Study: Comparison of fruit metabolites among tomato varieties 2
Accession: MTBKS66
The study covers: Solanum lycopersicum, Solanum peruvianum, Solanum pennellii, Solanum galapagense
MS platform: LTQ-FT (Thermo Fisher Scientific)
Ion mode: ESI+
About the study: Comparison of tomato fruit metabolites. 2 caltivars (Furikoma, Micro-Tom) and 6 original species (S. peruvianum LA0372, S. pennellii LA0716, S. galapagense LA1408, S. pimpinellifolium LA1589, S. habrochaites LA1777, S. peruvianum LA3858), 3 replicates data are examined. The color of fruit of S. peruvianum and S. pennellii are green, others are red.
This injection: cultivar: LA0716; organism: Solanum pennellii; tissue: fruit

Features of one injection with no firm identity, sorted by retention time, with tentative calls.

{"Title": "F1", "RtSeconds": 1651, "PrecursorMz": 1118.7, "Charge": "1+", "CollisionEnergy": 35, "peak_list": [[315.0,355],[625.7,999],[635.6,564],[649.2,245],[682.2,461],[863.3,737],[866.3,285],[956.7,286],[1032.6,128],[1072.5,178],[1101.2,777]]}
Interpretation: Ion formula probably C60H96N9O11+. This ion alone may not settle the call.

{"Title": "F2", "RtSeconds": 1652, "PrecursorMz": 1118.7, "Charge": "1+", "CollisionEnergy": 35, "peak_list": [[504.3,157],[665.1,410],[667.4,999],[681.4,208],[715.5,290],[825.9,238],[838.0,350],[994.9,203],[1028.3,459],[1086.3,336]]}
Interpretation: Ion formula probably C60H96N9O11+. This ion alone may not settle the call.

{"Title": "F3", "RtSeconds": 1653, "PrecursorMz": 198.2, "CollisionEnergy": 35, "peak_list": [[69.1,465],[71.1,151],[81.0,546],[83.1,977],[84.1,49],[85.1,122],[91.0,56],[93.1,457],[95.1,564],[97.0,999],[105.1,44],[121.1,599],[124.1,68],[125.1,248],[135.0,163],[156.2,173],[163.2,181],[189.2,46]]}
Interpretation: Ion formula probably C12H24NO+. This scan alone may not settle the call.

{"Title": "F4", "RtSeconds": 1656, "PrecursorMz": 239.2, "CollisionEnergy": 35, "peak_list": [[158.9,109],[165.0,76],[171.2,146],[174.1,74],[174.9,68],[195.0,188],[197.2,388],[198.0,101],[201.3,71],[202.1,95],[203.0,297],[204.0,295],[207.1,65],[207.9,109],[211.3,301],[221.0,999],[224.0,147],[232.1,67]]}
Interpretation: Ion formula probably C14H27N2O+. This ion alone may not settle the call.

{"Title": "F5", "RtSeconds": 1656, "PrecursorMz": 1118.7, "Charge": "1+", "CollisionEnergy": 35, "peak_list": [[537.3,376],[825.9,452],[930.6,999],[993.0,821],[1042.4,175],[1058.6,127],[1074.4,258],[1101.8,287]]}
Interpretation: Ion formula probably C60H96N9O11+. This ion alone may not settle the call.

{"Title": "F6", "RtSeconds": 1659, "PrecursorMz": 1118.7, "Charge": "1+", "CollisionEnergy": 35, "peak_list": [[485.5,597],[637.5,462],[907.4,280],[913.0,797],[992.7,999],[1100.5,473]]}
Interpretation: Ion formula probably C60H96N9O11+. This ion alone may not settle the call. Confidence 0.68.

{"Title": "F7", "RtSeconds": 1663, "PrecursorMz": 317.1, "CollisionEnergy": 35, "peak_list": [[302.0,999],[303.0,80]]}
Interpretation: Ion formula probably C16H13O7+. This scan alone may not settle the call.

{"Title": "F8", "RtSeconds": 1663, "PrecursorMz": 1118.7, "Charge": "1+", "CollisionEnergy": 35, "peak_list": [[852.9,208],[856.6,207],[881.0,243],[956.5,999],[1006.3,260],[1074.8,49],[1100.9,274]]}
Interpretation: Ion formula probably C60H96N9O11+. This ion alone may not settle the call.
